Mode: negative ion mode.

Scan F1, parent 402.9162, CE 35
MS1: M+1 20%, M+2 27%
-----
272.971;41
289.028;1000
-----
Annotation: Reads as inorganic or metal-containing ion. This scan alone may not settle the call. Estimated probability 0.78. Retention time: 9.3 min.

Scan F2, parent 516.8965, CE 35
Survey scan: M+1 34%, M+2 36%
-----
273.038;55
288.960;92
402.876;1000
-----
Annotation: Reads as inorganic or metal-containing ion. This scan alone may not settle the call. Estimated probability 0.78. Retention time: 9.3 min.

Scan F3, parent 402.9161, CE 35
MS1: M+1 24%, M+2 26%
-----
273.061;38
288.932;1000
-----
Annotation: Reads as inorganic or metal-containing ion. This scan alone may not settle the call. Estimated probability 0.78. Retention time: 9.3 min.

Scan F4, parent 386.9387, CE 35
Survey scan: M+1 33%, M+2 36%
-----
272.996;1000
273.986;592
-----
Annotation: Reads as inorganic or metal-containing ion. This scan alone may not settle the call. Estimated probability 0.78. Retention time: 9.4 min.

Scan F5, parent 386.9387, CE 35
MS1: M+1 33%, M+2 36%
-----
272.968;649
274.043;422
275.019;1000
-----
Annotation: Reads as inorganic or metal-containing ion. This scan alone may not settle the call. Estimated probability 0.78. Retention time: 9.4 min.

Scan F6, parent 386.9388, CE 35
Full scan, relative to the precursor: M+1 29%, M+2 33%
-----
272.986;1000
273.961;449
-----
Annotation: Reads as inorganic or metal-containing ion. This scan alone may not settle the call. Estimated probability 0.78. Retention time: 9.4 min.

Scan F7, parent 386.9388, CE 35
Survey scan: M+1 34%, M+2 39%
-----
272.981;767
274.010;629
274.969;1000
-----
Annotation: Reads as inorganic or metal-containing ion. This scan alone may not settle the call. Estimated probability 0.78. Retention time: 9.4 min.

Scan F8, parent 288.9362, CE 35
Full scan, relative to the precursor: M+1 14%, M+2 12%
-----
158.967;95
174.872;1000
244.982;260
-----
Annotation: Reads as inorganic or metal-containing ion. This scan alone may not settle the call. Estimated probability 0.78. Retention time: 9.4 min.

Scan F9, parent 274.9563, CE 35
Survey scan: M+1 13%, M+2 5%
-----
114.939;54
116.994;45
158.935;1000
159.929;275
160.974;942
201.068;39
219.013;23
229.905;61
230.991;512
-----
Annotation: Reads as inorganic or metal-containing ion. Estimated probability 0.80. Retention time: 9.5 min.

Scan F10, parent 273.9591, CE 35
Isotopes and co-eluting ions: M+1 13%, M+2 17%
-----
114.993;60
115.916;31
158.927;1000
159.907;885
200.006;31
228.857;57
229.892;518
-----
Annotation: Reads as inorganic or metal-containing ion. Estimated probability 0.80. Retention time: 9.5 min.

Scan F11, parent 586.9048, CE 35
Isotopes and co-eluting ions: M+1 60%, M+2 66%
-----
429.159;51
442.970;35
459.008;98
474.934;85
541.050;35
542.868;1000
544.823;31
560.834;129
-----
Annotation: Reads as inorganic or metal-containing ion. Estimated probability 0.65. Retention time: 9.6 min.

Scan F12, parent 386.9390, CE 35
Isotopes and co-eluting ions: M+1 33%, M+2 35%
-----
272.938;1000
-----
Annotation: Reads as inorganic or metal-containing ion. This scan alone may not settle the call. Estimated probability 0.78. Retention time: 9.7 min.

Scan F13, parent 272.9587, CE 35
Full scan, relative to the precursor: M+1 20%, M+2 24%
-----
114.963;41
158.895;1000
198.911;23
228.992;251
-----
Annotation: Reads as inorganic or metal-containing ion. Estimated probability 0.80. Retention time: 9.7 min.

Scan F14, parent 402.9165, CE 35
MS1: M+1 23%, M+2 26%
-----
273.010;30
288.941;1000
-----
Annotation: Reads as inorganic or metal-containing ion. This scan alone may not settle the call. Estimated probability 0.78. Retention time: 9.7 min.

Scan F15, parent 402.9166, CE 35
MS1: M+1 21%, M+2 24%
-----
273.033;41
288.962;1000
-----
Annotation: Reads as inorganic or metal-containing ion. This scan alone may not settle the call. Estimated probability 0.78. Retention time: 9.7 min.

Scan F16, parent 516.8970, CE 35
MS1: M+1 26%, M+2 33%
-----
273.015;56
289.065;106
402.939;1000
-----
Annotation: Reads as inorganic or metal-containing ion. Estimated probability 0.65. Retention time: 9.8 min.

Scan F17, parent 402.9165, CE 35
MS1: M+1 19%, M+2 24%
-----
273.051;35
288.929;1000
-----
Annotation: Reads as inorganic or metal-containing ion. This scan alone may not settle the call. Estimated probability 0.78. Retention time: 9.8 min.

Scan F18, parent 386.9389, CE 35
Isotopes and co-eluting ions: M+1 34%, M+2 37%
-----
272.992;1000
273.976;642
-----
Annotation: Reads as inorganic or metal-containing ion. This scan alone may not settle the call. Estimated probability 0.78. Retention time: 9.8 min.

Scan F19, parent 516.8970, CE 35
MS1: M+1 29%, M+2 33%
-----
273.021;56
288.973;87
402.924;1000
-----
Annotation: Reads as inorganic or metal-containing ion. This scan alone may not settle the call. Estimated probability 0.78. Retention time: 9.8 min.

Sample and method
Listed for the study as a whole: Petroselinum crispum, blank sample
Acquired on: LTQ-FT (Thermo Fisher Scientific)
This injection: cultivar: Paramount; treatment: cultivation shelf grown, 15N labeled; organism: Petroselinum crispum; tissue: shoot
Study: LC-MS analysis of parsley
